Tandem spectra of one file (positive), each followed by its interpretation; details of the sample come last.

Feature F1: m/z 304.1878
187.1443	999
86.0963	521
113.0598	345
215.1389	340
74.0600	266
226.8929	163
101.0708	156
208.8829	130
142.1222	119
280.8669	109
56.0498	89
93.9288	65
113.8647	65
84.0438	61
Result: Tentatively Thr-Ala-Ile, CCC(C)C(NC(=O)C(C)NC(=O)C(N)C(C)O)C(=O)O or a related isomer (C13H25N3O5, [M+H]+). (p = 0.51). tR 139 s.
Peak formulas, by exact mass: 215.1389: C10H19N2O3+ loss of C3H7NO2; 187.1443: C9H19N2O2+; 142.1222: C8H16NO+; 113.0598: C6H9O2+; 101.0708: C4H9N2O+; 86.0963: C5H12N+; 84.0438: C4H6NO+; 74.0600: C3H8NO+; 56.0498: C3H6N+

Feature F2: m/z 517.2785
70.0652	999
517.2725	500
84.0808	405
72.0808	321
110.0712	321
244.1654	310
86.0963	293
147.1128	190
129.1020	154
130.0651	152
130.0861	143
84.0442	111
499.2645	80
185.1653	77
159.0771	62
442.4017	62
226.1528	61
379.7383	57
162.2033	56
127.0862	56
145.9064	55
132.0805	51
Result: Fragments with one fitting formula: 147.1128 C6H15N2O2+, 132.0805 C9H10N+, 130.0861 C6H12NO2+, 130.0651 C9H8N+, 110.0712 C5H8N3+, 86.0963 C5H12N+, 84.0808 C5H10N+, 84.0442 C4H6NO+, 72.0808 C4H10N+, 70.0652 C4H8N+. Possible markers: 130.0651 (indole methylene), 110.0712 (histidine immonium), 86.0963 (leucine or isoleucine immonium). No formula scored well. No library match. tR 183 s.

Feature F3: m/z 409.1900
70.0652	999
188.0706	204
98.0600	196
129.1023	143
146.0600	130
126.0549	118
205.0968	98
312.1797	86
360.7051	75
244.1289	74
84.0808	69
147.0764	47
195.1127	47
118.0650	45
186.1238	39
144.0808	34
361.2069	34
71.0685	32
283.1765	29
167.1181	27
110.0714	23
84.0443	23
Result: Fragments with one fitting formula: 129.1023 C6H13N2O+, 126.0549 C6H8NO2+, 98.0600 C5H8NO+, 84.0808 C5H10N+, 70.0652 C4H8N+. Possible markers: 70.0652 (proline immonium). Tentative formulas, best first: C19H29N4O4S+ (score 0.09, explains 93%). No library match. tR 166 s.

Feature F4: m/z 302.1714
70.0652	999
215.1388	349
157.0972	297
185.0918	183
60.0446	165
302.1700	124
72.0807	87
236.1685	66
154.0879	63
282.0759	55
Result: Likely Ser-Pro-Val, CC(C)C(NC(=O)C1CCCN1C(=O)C(N)CO)C(=O)O or a close isomer (C13H23N3O5, [M+H]+). (p = 0.73). tR 130 s.
Possible structures for C13H23N3O5 [M+H]+ (probability): 73% Ser-Pro-Val, CC(C)C(NC(=O)C1CCCN1C(=O)C(N)CO)C(=O)O; 27% other
Peak formulas, by exact mass: 302.1700: precursor; 215.1388: C10H19N2O3+ loss of C3H5NO2; 185.0918: C8H13N2O3+; 157.0972: C7H13N2O2+; 72.0807: C4H10N+; 70.0652: C4H8N+; 60.0446: C2H6NO+

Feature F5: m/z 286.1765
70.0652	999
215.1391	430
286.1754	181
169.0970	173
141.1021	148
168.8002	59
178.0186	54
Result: Tentatively Ala-Pro-Val, CC(N)C(=O)N1CCCC1C(=O)NC(C(=O)O)C(C)C or a related isomer (C13H23N3O4, [M+H]+). (p = 0.66). tR 143 s.
Possible structures for C13H23N3O4 [M+H]+ (probability): 66% Ala-Pro-Val, CC(N)C(=O)N1CCCC1C(=O)NC(C(=O)O)C(C)C; 34% other
Peak formulas, by exact mass: 286.1754: precursor; 215.1391: C10H19N2O3+ loss of C3H5NO; 169.0970: C8H13N2O2+; 141.1021: C7H13N2O+; 70.0652: C4H8N+

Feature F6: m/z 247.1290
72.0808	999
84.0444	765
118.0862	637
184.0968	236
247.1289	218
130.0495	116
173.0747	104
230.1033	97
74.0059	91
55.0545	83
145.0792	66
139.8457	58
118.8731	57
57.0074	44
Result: [M+H]+ of C10H18N2O5, probably gamma-glutamylvaline, CC(C)C(NC(=O)CCC(N)C(=O)O)C(=O)O. Likely class: Carboxylic acids and derivatives. (p = 0.70). tR 95 s.
Possible structures for C10H18N2O5 [M+H]+ (probability): 70% gamma-glutamylvaline, CC(C)C(NC(=O)CCC(N)C(=O)O)C(=O)O; 4% 2-amino-5-[[(1S)-1-carboxybutyl]amino]-5-oxopentanoic acid, CCCC(NC(=O)CCC(N)C(=O)O)C(=O)O; 26% other
Peak formulas, by exact mass: 247.1289: precursor; 230.1033: C10H16NO5+ loss of NH3; 184.0968: C9H14NO3+ loss of CH5NO2; 130.0495: C5H8NO3+ (*C(=O)CCC(N)C(=O)O); 118.0862: C5H12NO2+ (*NC(C(=O)O)C(C)C); 84.0444: C4H6NO+; 72.0808: C4H10N+ valine immonium; 55.0545: C4H7+

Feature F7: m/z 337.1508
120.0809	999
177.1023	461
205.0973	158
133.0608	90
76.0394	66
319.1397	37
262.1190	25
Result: Tentatively NCC(=O)NC(Cc1ccccc1)C(=O)NCC(=O)NCC(=O)O or a related isomer (C15H20N4O5, [M+H]+). (p = 0.68). tR 174 s.
Possible structures for C15H20N4O5 [M+H]+ (probability): 68% NCC(=O)NC(Cc1ccccc1)C(=O)NCC(=O)NCC(=O)O; 32% other
Peak formulas, by exact mass: 205.0973: C11H13N2O2+; 177.1023: C10H13N2O+; 133.0608: C4H9N2O3+; 120.0809: C8H10N+; 76.0394: C2H6NO2+

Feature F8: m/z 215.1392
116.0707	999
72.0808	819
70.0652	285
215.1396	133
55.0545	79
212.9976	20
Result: Likely Valylproline, CC(C)C(N)C(=O)N1CCCC1C(=O)O or a close isomer (C10H18N2O3, [M+H]+). (p = 0.77). tR 105 s.
Possible structures for C10H18N2O3 [M+H]+ (probability): 77% Valylproline, CC(C)C(N)C(=O)N1CCCC1C(=O)O; 23% other
Peak formulas, by exact mass: 215.1396: precursor; 116.0707: C5H10NO2+ loss of C5H9NO; 72.0808: C4H10N+; 70.0652: C4H8N+; 55.0545: C4H7+

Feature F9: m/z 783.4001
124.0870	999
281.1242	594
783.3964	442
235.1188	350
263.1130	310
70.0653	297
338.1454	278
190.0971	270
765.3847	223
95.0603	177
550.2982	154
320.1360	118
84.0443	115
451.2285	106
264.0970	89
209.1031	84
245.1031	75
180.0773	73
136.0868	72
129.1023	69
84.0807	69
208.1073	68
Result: Best ion formula, uncertain: C33H55N10O12+. (p = 0.69). tR 189 s.
Peak formulas, by exact mass: 783.3964: precursor; 264.0970: C12H14N3O4+; 235.1188: C11H15N4O2+; 209.1031: C9H13N4O2+; 208.1073: C10H14N3O2+; 190.0971: C10H12N3O+; 180.0773: C8H10N3O2+; 136.0868: C7H10N3+; 129.1023: C6H13N2O+; 124.0870: C6H10N3+; 95.0603: C5H7N2+; 84.0807: C5H10N+; 84.0443: C4H6NO+; 70.0653: C4H8N+

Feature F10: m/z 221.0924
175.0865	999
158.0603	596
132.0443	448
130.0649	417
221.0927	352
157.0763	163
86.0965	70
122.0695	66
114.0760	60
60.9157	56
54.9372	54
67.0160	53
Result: Tentatively Oxindolylalanine, NC(CC1C(=O)Nc2ccccc21)C(=O)O (C11H12N2O3, [M+H]+). (p = 0.63). tR 97 s.
Possible structures for C11H12N2O3 [M+H]+ (probability): 63% Oxindolylalanine, NC(CC1C(=O)Nc2ccccc21)C(=O)O; 4% O=C(O)C1CC2c3ccccc3NOC2N1; 4% 2-(3-amino-2-oxo-3,4-dihydro-1H-quinolin-4-yl)acetic acid, NC1C(=O)Nc2ccccc2C1CC(=O)O; 3% O=C(O)C1CC2(O)c3ccccc3NC2N1; 26% other
Peak formulas, by exact mass: 221.0927: precursor; 175.0865: C10H11N2O+ loss of CH2O2; 158.0603: C10H8NO+ loss of CH5NO2; 157.0763: C10H9N2+ loss of CH2O2 + H2O; 132.0443: C8H6NO+ loss of C3H7NO2; 130.0649: C9H8N+ loss of C2H5NO3

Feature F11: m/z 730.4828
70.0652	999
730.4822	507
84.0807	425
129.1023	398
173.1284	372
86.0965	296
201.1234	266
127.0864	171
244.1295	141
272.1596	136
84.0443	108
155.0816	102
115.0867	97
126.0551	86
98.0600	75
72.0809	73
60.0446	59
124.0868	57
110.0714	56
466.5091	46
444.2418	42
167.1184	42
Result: Fragments with one fitting formula: 173.1284 C8H17N2O2+, 155.0816 C7H11N2O2+, 129.1023 C6H13N2O+, 127.0864 C6H11N2O+, 126.0551 C6H8NO2+, 124.0868 C6H10N3+, 115.0867 C5H11N2O+, 110.0714 C5H8N3+, 98.0600 C5H8NO+, 86.0965 C5H12N+, 84.0807 C5H10N+, 84.0443 C4H6NO+, 72.0809 C4H10N+, 70.0652 C4H8N+, 60.0446 C2H6NO+. Possible markers: 86.0965 (leucine or isoleucine immonium), 84.0807 (lysine or pipecolate immonium), 70.0652 (proline immonium). No formula scored well. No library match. tR 194 s.

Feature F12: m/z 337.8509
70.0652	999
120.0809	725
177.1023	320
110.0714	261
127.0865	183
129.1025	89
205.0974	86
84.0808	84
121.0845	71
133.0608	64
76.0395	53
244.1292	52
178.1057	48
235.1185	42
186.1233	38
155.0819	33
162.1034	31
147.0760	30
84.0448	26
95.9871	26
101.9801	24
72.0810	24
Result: Fragments with one fitting formula: 129.1025 C6H13N2O+, 127.0865 C6H11N2O+, 120.0809 C8H10N+, 110.0714 C5H8N3+, 84.0808 C5H10N+, 76.0395 C2H6NO2+, 70.0652 C4H8N+. Possible markers: 120.0809 (phenylalanine immonium), 110.0714 (histidine immonium), 70.0652 (proline immonium). No formula scored well. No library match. tR 169 s.

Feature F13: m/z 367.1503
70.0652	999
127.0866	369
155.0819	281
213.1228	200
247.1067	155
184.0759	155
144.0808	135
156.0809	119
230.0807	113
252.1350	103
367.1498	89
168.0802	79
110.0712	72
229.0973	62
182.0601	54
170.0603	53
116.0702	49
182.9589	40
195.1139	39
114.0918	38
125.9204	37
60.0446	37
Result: Tentatively 1-beta-D-Glucopyranosyl-L-tryptophan, NC(Cc1cn(C2OC(CO)C(O)C(O)C2O)c2ccccc12)C(=O)O or a related isomer (C17H22N2O7, [M+H]+). A better scan would help confirm this. (p = 0.54). tR 79 s.
Possible structures for C17H22N2O7 [M+H]+ (probability): 30% Tryptophan 2-C-mannoside, NC(Cc1c(C2OC(CO)C(O)C(O)C2O)[nH]c2ccccc12)C(=O)O; 9% 1-beta-D-Glucopyranosyl-L-tryptophan, NC(Cc1cn(C2OC(CO)C(O)C(O)C2O)c2ccccc12)C(=O)O; 5% O=C(O)C1Cc2c([nH]c3ccccc23)C(C(O)C(O)C(O)C(O)CO)N1; 56% other
Peak formulas, by exact mass: 367.1498: precursor; 252.1350: C14H20O4+•; 247.1067: C13H15N2O3+; 230.0807: C13H12NO3+; 229.0973: C13H13N2O2+; 213.1228: C10H17N2O3+; 184.0759: C12H10NO+; 182.0601: C12H8NO+; 170.0603: C11H8NO+; 168.0802: C12H10N+; 156.0809: C11H10N+; 155.0819: C7H11N2O2+; 144.0808: C10H10N+; 127.0866: C6H11N2O+; 116.0702: C5H10NO2+; 70.0652: C4H8N+

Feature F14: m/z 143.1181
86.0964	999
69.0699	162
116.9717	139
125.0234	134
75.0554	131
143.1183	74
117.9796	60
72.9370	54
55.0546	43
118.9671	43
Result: Ion C7H15N2O+, likely [M+H]+ of C7H14N2O; structure open. Likely class: Carboxylic acids and derivatives. (p = 0.83). tR 116 s.
Peak formulas, by exact mass: 143.1183: precursor; 86.0964: C5H12N+ loss of C2H3NO; 75.0554: C2H7N2O+ loss of C5H8; 69.0699: C5H9+ loss of C2H6N2O; 55.0546: C4H7+ loss of C3H8N2O

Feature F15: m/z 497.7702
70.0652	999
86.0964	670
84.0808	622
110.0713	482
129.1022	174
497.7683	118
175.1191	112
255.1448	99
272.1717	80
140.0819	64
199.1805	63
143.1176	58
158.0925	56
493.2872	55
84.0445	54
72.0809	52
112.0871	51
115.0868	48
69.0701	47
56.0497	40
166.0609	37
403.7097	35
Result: Fragments with one fitting formula: 158.0925 C6H12N3O2+, 140.0819 C6H10N3O+, 129.1022 C6H13N2O+, 112.0871 C5H10N3+, 110.0713 C5H8N3+, 86.0964 C5H12N+, 84.0808 C5H10N+, 84.0445 C4H6NO+, 72.0809 C4H10N+, 70.0652 C4H8N+. Possible markers: 110.0713 (histidine immonium), 86.0964 (leucine or isoleucine immonium), 84.0808 (lysine or pipecolate immonium). No formula scored well. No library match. tR 190 s.

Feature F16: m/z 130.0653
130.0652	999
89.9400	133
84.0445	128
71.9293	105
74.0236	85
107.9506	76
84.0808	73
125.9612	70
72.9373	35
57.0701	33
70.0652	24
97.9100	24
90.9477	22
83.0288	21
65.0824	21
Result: Best ion formula, uncertain: C9H8N+. Possibly formed in the source. tR 167 s.

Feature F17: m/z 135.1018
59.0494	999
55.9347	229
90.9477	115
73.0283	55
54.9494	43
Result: Ion C6H15O3+, likely [M+H]+ of C6H14O3; structure open. (p = 0.89). tR 153 s.
Possible structures for C6H14O3 [M+H]+ (probability): 31% 1,2,6-Hexanetriol, OCCCCC(O)CO; 22% Diglyme, COCCOCCOC; 9% poly(propylene glycol) macromolecule, CC(O)COC(C)CO; 38% other
Peak formulas, by exact mass: 73.0283: C3H5O2+ loss of C3H10O; 59.0494: C3H7O+ loss of C3H8O2

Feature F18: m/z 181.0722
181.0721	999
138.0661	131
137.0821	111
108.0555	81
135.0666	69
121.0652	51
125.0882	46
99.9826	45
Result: Tentatively Theobromine, Cn1cnc2c1c(=O)[nH]c(=O)n2C (C7H8N4O2, [M+H]+). (p = 0.60). tR 124 s.
Possible structures for C7H8N4O2 [M+H]+ (probability): 60% Theobromine, Cn1cnc2c1c(=O)[nH]c(=O)n2C; 5% 3,8-dimethyl-7H-purine-2,6-dione, Cc1nc2c([nH]1)c(=O)[nH]c(=O)n2C; 4% 3,7-dimethyl-9H-purine-6,8-dione, Cn1cnc(=O)c2c1[nH]c(=O)n2C; 31% other
Peak formulas, by exact mass: 181.0721: precursor; 138.0661: C6H8N3O+ loss of HNCO; 137.0821: C6H9N4+ loss of CO2; 135.0666: C6H7N4+ loss of CH2O2; 108.0555: C5H6N3+ loss of C2H3NO2

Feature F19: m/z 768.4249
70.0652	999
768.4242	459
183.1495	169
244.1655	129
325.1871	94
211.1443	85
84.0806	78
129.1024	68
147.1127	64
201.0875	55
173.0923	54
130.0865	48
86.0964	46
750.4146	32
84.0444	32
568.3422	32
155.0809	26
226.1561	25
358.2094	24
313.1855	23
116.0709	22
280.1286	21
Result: Tentatively CC(C)CC(NC(=O)C1CCCN1C(=O)C(C)NC(=O)C(N)CCC(=O)O)C(=O)NC(CC(N)=O)C(=O)N1CCCC1C(=O)NC(CCCCN)C(=O)O or a related isomer (C34H57N9O11, [M+H]+). (p = 0.51). tR 193 s.
Possible structures for C34H57N9O11 [M+H]+ (probability): 21% CC(C)CC(NC(=O)C1CCCN1C(=O)C(C)NC(=O)C(N)CCC(=O)O)C(=O)NC(CC(N)=O)C(=O)N1CCCC1C(=O)NC(CCCCN)C(=O)O; 79% other
Peak formulas, by exact mass: 768.4242: precursor; 244.1655: C11H22N3O3+; 211.1443: C11H19N2O2+; 183.1495: C10H19N2O+; 173.0923: C7H13N2O3+; 147.1127: C6H15N2O2+; 130.0865: C6H12NO2+; 129.1024: C6H13N2O+; 86.0964: C5H12N+; 84.0806: C5H10N+; 70.0652: C4H8N+

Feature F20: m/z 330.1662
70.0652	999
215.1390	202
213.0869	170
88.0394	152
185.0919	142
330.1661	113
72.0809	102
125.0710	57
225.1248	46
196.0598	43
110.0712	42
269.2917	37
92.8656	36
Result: Tentatively Asp-Pro-Val, CC(C)C(NC(=O)C1CCCN1C(=O)C(N)CC(=O)O)C(=O)O or a related isomer (C14H23N3O6, [M+H]+). (p = 0.68). tR 142 s.
Possible structures for C14H23N3O6 [M+H]+ (probability): 68% Asp-Pro-Val, CC(C)C(NC(=O)C1CCCN1C(=O)C(N)CC(=O)O)C(=O)O; 32% other
Peak formulas, by exact mass: 330.1661: precursor; 215.1390: C10H19N2O3+; 213.0869: C9H13N2O4+; 196.0598: C9H10NO4+; 185.0919: C8H13N2O3+; 125.0710: C6H9N2O+; 110.0712: C5H8N3+; 88.0394: C3H6NO2+; 72.0809: C4H10N+; 70.0652: C4H8N+

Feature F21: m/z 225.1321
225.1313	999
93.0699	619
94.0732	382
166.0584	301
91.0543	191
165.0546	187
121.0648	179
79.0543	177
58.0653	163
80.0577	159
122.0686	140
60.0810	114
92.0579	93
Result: Mass differences fit C3H9N to 166.0584. Fragments with one fitting formula: 121.0648 C8H9O+, 93.0699 C7H9+, 91.0543 C7H7+, 79.0543 C6H7+, 60.0810 C3H10N+, 58.0653 C3H8N+. Possible markers: 91.0543 (benzyl or tropylium). No formula scored well. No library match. tR 155 s.

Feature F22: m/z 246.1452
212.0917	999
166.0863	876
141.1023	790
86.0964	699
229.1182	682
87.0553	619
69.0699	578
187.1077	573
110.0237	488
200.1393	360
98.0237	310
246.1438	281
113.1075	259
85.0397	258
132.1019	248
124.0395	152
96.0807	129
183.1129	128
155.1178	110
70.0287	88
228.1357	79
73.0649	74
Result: Ion C10H20N3O4+, likely [M+H]+ of C10H19N3O4; structure open. (p = 1.00). tR 113 s.
Possible structures for C10H19N3O4 [M+H]+ (probability): 18% Asparaginyl-Isoleucine, CCC(C)C(NC(=O)C(N)CC(N)=O)C(=O)O; 4% Asn-Leu, CC(C)CC(NC(=O)C(N)CC(N)=O)C(=O)O; 78% other
Peak formulas, by exact mass: 246.1438: precursor; 229.1182: C10H17N2O4+ loss of NH3; 200.1393: C9H18N3O2+ loss of CH2O2; 187.1077: C8H15N2O3+ loss of C2H5NO; 183.1129: C9H15N2O2+ loss of CH5NO2; 166.0863: C9H12NO2+ loss of CH8N2O2; 155.1178: C8H15N2O+ loss of C2H5NO3; 141.1023: C7H13N2O+; 132.1019: C6H14NO2+; 124.0395: C6H6NO2+; 113.1075: C6H13N2+; 110.0237: C5H4NO2+; 98.0237: C4H4NO2+; 96.0807: C6H10N+; 87.0553: C3H7N2O+; 86.0964: C5H12N+; 85.0397: C3H5N2O+; 73.0649: C4H9O+; 70.0287: C3H4NO+; 69.0699: C5H9+

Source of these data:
Species: Homo sapiens
Instrument: Q Exactive
Clinical group: cystic fibrosis
Treatment: after Trikafta
Project: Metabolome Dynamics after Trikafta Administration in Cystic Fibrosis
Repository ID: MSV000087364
